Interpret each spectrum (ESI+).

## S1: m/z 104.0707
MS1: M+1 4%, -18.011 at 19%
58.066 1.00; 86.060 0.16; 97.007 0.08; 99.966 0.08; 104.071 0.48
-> Ion C4H10NO2+, likely [M+H]+ of C4H9NO2; structure open. Class: Carboxylic acids and derivatives. It comes off at 1315 s. Collision energy 35.
Fragment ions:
  58.066 = C3H8N+ (CH2O2 lost)
  86.060 = C4H8NO+ (H2O lost)
  104.071 = C4H10NO2+ (precursor)

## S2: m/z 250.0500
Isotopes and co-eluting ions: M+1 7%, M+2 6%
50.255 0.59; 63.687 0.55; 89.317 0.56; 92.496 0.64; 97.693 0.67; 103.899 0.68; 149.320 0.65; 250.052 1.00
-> Composition C7H17KNO4S+; not identified further. This ion alone may not settle the call. Some main peaks are unassigned, so the spectrum may be mixed. It comes off at 1312 s. Collision energy 35.

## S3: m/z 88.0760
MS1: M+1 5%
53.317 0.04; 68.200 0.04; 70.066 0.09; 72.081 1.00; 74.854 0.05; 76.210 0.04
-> Composition C4H10NO+; not identified further. It comes off at 1321 s. Collision energy 35.

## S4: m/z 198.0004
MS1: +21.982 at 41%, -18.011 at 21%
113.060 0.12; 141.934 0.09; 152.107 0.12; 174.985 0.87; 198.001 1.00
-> Likely inorganic or metal-containing ion. It comes off at 1358 s. Collision energy 35.

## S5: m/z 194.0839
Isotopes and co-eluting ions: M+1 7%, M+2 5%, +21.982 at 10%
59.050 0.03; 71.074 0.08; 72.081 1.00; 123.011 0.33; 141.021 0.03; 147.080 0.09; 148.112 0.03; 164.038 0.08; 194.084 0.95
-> Tentative composition C7H16NO3S+. It comes off at 1377 s. Collision energy 35.
Fragment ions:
  72.081 = C4H10N+
  123.011 = C3H7O3S+ (C4H9N lost)
  164.038 = C5H10NO3S+ (C2H6 lost)
  194.084 = C7H16NO3S+ (precursor)

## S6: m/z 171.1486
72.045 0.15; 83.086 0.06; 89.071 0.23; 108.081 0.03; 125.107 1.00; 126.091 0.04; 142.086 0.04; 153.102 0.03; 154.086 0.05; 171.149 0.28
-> Ion C9H19N2O+, likely [M+H]+ of C9H18N2O; structure open. The spectrum may be mixed. It comes off at 1380 s. Collision energy 35.
Fragment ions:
  72.045 = C3H6NO+ (C6H13N lost)
  83.086 = C6H11+ (C3H8N2O lost)
  89.071 = C3H9N2O+ (C6H10 lost)
  125.107 = C7H13N2+ (C2H6O lost)
  171.149 = C9H19N2O+ (precursor)

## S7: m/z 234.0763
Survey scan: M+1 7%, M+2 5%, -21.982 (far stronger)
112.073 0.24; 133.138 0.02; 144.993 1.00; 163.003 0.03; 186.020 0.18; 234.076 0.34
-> [M+Na]+ of C7H17NO4S; best candidate, uncertain: C[N+](C)(CCO)CCCS(=O)(=O)[O-]. Class: Organic sulfonic acids and derivatives. It comes off at 1344 s. Collision energy 35.
Fragment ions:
  112.073 = C4H11NNaO+
  144.993 = C3H6NaO3S+ (C4H11NO lost)
  234.076 = C7H17NNaO4S+ (precursor)
Structure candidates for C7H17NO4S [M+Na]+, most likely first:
  C[N+](C)(CCO)CCCS(=O)(=O)[O-], p=53%
  not listed, p=47%

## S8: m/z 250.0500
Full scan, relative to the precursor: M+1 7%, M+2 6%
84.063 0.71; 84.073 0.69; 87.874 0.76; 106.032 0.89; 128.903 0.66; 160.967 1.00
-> Composition C7H17KNO4S+; not identified further. This ion alone may not settle the call. Some main peaks are unassigned, so the spectrum may be mixed. It comes off at 1357 s. Collision energy 35.

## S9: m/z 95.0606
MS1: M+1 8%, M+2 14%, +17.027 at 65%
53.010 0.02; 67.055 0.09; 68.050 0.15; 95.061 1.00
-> Ion C5H7N2+, likely [M+H]+ of C5H6N2; structure open. A better scan would help confirm this. It comes off at 1328 s. Collision energy 35.
Fragment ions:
  68.050 = C4H6N+ (HCN lost)
  95.061 = C5H7N2+ (precursor)
Structure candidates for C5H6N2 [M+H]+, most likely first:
  2-methylpyrazine, Cc1cnccn1, p=34%
  not listed, p=66%

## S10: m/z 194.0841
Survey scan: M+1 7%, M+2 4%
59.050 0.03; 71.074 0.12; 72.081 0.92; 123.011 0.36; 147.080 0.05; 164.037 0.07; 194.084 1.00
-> Tentative composition C7H16NO3S+. It comes off at 1331 s. Collision energy 35.
Fragment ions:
  72.081 = C4H10N+
  123.011 = C3H7O3S+ (C4H9N lost)
  164.037 = C5H10NO3S+ (C2H6 lost)
  194.084 = C7H16NO3S+ (precursor)

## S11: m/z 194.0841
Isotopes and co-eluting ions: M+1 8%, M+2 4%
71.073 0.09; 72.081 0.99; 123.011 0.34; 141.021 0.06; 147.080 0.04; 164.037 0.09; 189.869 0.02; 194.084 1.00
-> Tentative composition C7H16NO3S+. It comes off at 1354 s. Collision energy 35.
Fragment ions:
  72.081 = C4H10N+
  123.011 = C3H7O3S+ (C4H9N lost)
  164.037 = C5H10NO3S+ (C2H6 lost)
  194.084 = C7H16NO3S+ (precursor)

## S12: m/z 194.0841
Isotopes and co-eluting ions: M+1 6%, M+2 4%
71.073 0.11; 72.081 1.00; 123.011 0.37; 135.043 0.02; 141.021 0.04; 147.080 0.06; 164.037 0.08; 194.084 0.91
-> Tentative composition C7H16NO3S+. It comes off at 1309 s. Collision energy 35.
Fragment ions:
  72.081 = C4H10N+
  123.011 = C3H7O3S+ (C4H9N lost)
  164.037 = C5H10NO3S+ (C2H6 lost)
  194.084 = C7H16NO3S+ (precursor)

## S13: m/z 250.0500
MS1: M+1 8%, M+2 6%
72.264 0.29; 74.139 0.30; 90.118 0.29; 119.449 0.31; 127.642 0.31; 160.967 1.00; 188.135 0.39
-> Composition C7H17KNO4S+; not identified further. This ion alone may not settle the call. Some main peaks are unassigned, so the spectrum may be mixed. It comes off at 1335 s. Collision energy 35.

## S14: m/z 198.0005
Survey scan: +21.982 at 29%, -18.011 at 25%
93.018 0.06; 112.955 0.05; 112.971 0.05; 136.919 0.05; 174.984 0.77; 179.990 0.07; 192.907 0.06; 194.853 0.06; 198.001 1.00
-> Likely inorganic or metal-containing ion. It comes off at 1335 s. Collision energy 35.

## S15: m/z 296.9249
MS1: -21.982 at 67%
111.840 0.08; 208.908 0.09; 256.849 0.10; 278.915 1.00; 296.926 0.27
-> Likely inorganic or metal-containing ion. It comes off at 1351 s. Collision energy 35.

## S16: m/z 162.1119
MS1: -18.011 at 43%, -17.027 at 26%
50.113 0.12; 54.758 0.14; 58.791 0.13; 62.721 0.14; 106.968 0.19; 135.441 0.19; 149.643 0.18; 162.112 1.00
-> Composition C7H16NO3+; not identified further. A better scan would help confirm this. It comes off at 1377 s. Collision energy 35.

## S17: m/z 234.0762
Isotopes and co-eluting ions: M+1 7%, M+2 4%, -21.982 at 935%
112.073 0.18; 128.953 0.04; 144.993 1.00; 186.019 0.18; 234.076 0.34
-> [M+Na]+ of C7H17NO4S; best candidate, uncertain: C[N+](C)(CCO)CCCS(=O)(=O)[O-]. Class: Organic sulfonic acids and derivatives. It comes off at 1367 s. Collision energy 35.
Fragment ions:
  112.073 = C4H11NNaO+
  144.993 = C3H6NaO3S+ (C4H11NO lost)
  234.076 = C7H17NNaO4S+ (precursor)
Structure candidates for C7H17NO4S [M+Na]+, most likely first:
  C[N+](C)(CCO)CCCS(=O)(=O)[O-], p=53%
  not listed, p=47%

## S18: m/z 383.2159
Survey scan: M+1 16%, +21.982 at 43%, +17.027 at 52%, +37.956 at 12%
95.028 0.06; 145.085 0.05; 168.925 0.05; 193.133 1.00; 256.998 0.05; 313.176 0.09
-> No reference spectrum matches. Ranked ion formulas (unconfirmed): C19H31N2O6+, score 0.42. It comes off at 1328 s. Collision energy 35.

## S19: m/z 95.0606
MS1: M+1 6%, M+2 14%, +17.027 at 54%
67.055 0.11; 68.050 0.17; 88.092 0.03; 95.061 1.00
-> Ion C5H7N2+, likely [M+H]+ of C5H6N2; structure open. A better scan would help confirm this. It comes off at 1364 s. Collision energy 35.
Fragment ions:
  68.050 = C4H6N+ (HCN lost)
  95.061 = C5H7N2+ (precursor)

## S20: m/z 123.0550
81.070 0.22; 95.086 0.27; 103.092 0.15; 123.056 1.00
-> Composition C6H7N2O+; not identified further. A better scan would help confirm this. The spectrum may be mixed. It comes off at 1354 s. Collision energy 35.

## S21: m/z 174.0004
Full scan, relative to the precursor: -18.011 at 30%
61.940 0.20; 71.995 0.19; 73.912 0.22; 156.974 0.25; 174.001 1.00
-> Likely inorganic or metal-containing ion. It comes off at 1319 s. Collision energy 35.

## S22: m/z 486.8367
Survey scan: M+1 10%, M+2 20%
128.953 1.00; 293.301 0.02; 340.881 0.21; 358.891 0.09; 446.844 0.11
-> Likely inorganic or metal-containing ion. It comes off at 1374 s. Collision energy 35.

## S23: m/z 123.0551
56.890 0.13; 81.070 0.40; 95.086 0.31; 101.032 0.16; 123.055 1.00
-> Composition C6H7N2O+; not identified further. A better scan would help confirm this. The spectrum may be mixed. It comes off at 1377 s. Collision energy 35.

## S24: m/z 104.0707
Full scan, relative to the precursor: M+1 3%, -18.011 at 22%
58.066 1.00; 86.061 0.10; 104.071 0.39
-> [M+H]+ of C4H9NO2; a weak lead is 3-aminoisobutanoic acid, CC(CN)C(=O)O or something close to it. It comes off at 1361 s. Collision energy 35.
Fragment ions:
  58.066 = C3H8N+ (CH2O2 lost)
  86.061 = C4H8NO+ (H2O lost)
  104.071 = C4H10NO2+ (precursor)
Structure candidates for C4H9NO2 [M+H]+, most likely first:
  3-aminoisobutanoic acid, CC(CN)C(=O)O, p=50%
  not listed, p=50%

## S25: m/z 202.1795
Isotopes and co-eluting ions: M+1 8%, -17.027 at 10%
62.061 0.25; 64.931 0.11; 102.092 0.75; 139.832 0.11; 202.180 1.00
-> Likely 4-Hydroxy-1-(2-hydroxyethyl)-2,2,6,6-tetramethylpiperidine, CC1(C)CC(O)CC(C)(C)N1CCO (C11H23NO2, [M+H]+). It comes off at 1364 s. Collision energy 35.
Fragment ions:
  62.061 = C2H8NO+
  102.092 = C5H12NO+
  202.180 = C11H24NO2+ (precursor)
Structure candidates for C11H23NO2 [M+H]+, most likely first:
  4-Hydroxy-1-(2-hydroxyethyl)-2,2,6,6-tetramethylpiperidine, CC1(C)CC(O)CC(C)(C)N1CCO, p=77%
  not listed, p=23%

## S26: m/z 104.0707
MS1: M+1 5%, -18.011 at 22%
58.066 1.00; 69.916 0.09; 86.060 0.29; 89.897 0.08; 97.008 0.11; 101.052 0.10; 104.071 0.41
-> Ion C4H10NO2+, likely [M+H]+ of C4H9NO2; structure open. It comes off at 1338 s. Collision energy 35.
Fragment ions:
  58.066 = C3H8N+ (CH2O2 lost)
  86.060 = C4H8NO+ (H2O lost)
  104.071 = C4H10NO2+ (precursor)
Structure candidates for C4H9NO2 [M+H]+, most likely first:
  N-Methyl-alanine, CNC(C)C(=O)O, p=14%
  N-Ethylglycine, CCNCC(=O)O, p=4%
  3-amino-1-hydroxybutan-2-one, CC(N)C(=O)CO, p=3%
  not listed, p=79%

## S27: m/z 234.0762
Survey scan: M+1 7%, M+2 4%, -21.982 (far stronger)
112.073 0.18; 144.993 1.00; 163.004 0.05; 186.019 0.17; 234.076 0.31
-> [M+Na]+ of C7H17NO4S; best candidate, uncertain: C[N+](C)(CCO)CCCS(=O)(=O)[O-]. Class: Organic sulfonic acids and derivatives. It comes off at 1322 s. Collision energy 35.
Fragment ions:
  112.073 = C4H11NNaO+
  144.993 = C3H6NaO3S+ (C4H11NO lost)
  163.004 = C3H8NaO4S+ (C4H9N lost)
  234.076 = C7H17NNaO4S+ (precursor)
Structure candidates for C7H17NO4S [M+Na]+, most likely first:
  C[N+](C)(CCO)CCCS(=O)(=O)[O-], p=53%
  not listed, p=47%

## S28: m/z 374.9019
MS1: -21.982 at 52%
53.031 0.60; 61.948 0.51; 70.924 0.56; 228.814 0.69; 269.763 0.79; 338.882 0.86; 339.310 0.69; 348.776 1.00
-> Likely inorganic or metal-containing ion. It comes off at 1325 s. Collision energy 35.

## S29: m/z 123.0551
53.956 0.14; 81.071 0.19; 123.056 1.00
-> Composition C6H7N2O+; not identified further. A better scan would help confirm this. The spectrum may be mixed. It comes off at 1331 s. Collision energy 35.

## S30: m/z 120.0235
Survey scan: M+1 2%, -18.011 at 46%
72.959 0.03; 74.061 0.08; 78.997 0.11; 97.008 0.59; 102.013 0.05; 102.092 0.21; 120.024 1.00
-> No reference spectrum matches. Formula: undetermined. It comes off at 1315 s. Collision energy 35.

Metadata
Organism: Mus musculus
Acquired on: Thermo Q Exactive Orbitrap
Study design: Atlas of fetal mouse metabolism during mid-to-late gestation in normal and diabetic (Akita) pregnancy using 13C-glucose infusion. Fetal tissues were harvested at several embryonic days and infusion time points. This dataset covers placenta samples from wild type and Akita dams.
Sample: genotype: wild type; material: placenta; method: HILIC, polarity switching, 13C-glucose tracing; chromatography: HILIC; SeQuant ZIC-HILIC (150 x 2.1mm,5um)
Data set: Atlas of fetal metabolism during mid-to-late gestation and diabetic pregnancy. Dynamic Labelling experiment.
